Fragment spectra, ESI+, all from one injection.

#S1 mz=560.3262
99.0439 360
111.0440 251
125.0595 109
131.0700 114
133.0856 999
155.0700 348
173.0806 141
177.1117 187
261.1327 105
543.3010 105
Likely formula C24H46O13 ([M+NH4]+, ion C24H50NO13+). (p = 0.81). Eluted at 186 s.
Annotated peaks: 543.3010 C24H47O13+ loss of NH3; 261.1327 C12H21O6+; 177.1117 C8H17O4+; 173.0806 C8H13O4+; 155.0700 C8H11O3+; 133.0856 C6H13O3+; 131.0700 C6H11O3+; 125.0595 C7H9O2+; 111.0440 C6H7O2+; 99.0439 C5H7O2+

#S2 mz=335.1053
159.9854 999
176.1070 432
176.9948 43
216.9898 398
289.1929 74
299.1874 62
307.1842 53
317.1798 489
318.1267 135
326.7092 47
[M+H]+ of C16H18N2O4S; probably Penicillin G, CC1(C)SC2C(NC(=O)Cc3ccccc3)C(=O)N2C1C(=O)O or a near isomer. Likely class: Peptidomimetics. A better scan would help confirm this. (p = 0.84). Eluted at 182 s.
Possible structures for C16H18N2O4S [M+H]+ (probability): Penicillin G, CC1(C)SC2C(NC(=O)Cc3ccccc3)C(=O)N2C1C(=O)O (0.84); not listed (0.16)
Annotated peaks: 176.1070 C11H14NO+

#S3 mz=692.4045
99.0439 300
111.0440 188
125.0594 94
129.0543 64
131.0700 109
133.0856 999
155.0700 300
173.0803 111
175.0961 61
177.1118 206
Best ion formula, uncertain: C30H62NO16+. (p = 0.52). Eluted at 185 s.
Annotated peaks: 177.1118 C8H17O4+; 175.0961 C8H15O4+; 173.0803 C8H13O4+; 155.0700 C8H11O3+; 133.0856 C6H13O3+; 131.0700 C6H11O3+; 129.0543 C6H9O3+; 125.0594 C7H9O2+; 111.0440 C6H7O2+; 99.0439 C5H7O2+

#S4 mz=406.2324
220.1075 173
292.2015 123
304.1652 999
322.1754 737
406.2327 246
Formula candidates: C21H32N3O5+ (100% of fragment height). The first would be C21H31N3O5 as [M+H]+. If C21H32N3O5+: fragment formulas: 322.1754 C16H24N3O4+, 304.1652 C16H22N3O3+, 292.2015 C16H26N3O2+, 220.1075 C11H14N3O2+. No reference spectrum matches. Eluted at 172 s.

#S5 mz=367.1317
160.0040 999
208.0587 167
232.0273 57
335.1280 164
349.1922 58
Ion formula C17H23N2O5S+; adduct and structure open. A better scan would help confirm this. Eluted at 174 s.

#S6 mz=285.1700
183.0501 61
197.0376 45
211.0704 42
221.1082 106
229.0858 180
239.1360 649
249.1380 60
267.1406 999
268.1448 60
Ion formula C15H25O5+; adduct and structure open. A better scan would help confirm this. Some main peaks are unassigned, so the spectrum may be mixed. Eluted at 171 s.

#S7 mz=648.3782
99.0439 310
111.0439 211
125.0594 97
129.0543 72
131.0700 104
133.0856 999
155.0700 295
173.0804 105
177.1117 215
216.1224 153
Likely formula C28H54O15 ([M+NH4]+, ion C28H58NO15+). (p = 0.77). Eluted at 182 s.
Annotated peaks: 216.1224 C10H18NO4+; 177.1117 C8H17O4+; 173.0804 C8H13O4+; 155.0700 C8H11O3+; 133.0856 C6H13O3+; 131.0700 C6H11O3+; 129.0543 C6H9O3+; 125.0594 C7H9O2+; 111.0439 C6H7O2+; 99.0439 C5H7O2+

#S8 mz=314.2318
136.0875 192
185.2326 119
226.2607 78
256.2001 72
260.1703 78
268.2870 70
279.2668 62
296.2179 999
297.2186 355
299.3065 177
Best ion formula, uncertain: C17H32NO4+. Eluted at 172 s.

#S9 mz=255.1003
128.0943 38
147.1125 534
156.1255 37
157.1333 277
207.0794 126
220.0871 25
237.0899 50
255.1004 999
Likely formula C8H18N2O5S ([M+H]+, ion C8H19N2O5S+). (p = 0.87). Eluted at 160 s.
Possible structures for C8H18N2O5S [M+H]+ (probability): O=S(=O)(O)CC[N+]1([O-])CCN(CCO)CC1 (in silico) (0.21); not listed (0.79)
Annotated peaks: 255.1004 precursor; 237.0899 C8H17N2O4S+ loss of H2O; 207.0794 C7H15N2O3S+ loss of CH4O2; 157.1333 C8H17N2O+ loss of H2O4S; 147.1125 C6H15N2O2+

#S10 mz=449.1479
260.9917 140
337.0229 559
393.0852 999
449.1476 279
Best ion formula, uncertain: C19H31O8P2+. A better scan would help confirm this. (p = 0.68). Eluted at 168 s.
Possible structures for C19H30O8P2 [M+H]+ (probability): CC(C)(C)c1ccc(OP2(=O)OCC3(COP(=O)(O)OC3)CO2)c(C(C)(C)C)c1 (0.32); not listed (0.68)
Annotated peaks: 449.1476 precursor; 393.0852 C15H23O8P2+ loss of C4H8; 337.0229 C11H15O8P2+; 260.9917 C5H11O8P2+

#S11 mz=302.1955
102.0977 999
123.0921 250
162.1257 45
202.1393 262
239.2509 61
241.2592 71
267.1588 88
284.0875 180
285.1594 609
Ion formula C15H28NO5+; adduct and structure open. A better scan would help confirm this. Some main peaks are unassigned, so the spectrum may be mixed. Eluted at 170 s.

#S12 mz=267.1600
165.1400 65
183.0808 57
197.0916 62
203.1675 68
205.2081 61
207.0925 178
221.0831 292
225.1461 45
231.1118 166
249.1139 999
Best ion formula, uncertain: C15H23O4+. A better scan would help confirm this. Some main peaks are unassigned, so the spectrum may be mixed. Eluted at 175 s.

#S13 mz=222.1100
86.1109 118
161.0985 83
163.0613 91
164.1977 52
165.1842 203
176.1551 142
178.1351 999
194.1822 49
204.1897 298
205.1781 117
Best ion formula, uncertain: C12H16NO3+. A better scan would help confirm this. Some main peaks are unassigned, so the spectrum may be mixed. Eluted at 153 s.

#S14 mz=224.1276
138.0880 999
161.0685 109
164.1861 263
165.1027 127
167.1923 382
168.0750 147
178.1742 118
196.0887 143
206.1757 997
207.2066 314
Best ion formula, uncertain: C12H18NO3+. A better scan would help confirm this. Some main peaks are unassigned, so the spectrum may be mixed. Eluted at 151 s.

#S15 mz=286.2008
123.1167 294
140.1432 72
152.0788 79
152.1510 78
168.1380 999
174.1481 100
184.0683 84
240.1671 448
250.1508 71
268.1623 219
Ion formula C15H28NO4+; adduct and structure open. A better scan would help confirm this. (p = 0.90). Eluted at 166 s.
Annotated peaks: 174.1481 C9H20NO2+; 168.1380 C10H18NO+; 140.1432 C9H18N+; 123.1167 C9H15+

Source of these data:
Species: Homo sapiens
Acquired on: LTQ Orbitrap Velos
Study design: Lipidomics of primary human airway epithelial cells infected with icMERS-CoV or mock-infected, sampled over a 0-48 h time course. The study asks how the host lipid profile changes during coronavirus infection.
Sample metadata: time: 48 h; method: lipidomics LC-MS/MS positive mode, HSS T3 column, LTQ Orbitrap Velos; material: primary human airway epithelial cells; treatment: mock infection
Title: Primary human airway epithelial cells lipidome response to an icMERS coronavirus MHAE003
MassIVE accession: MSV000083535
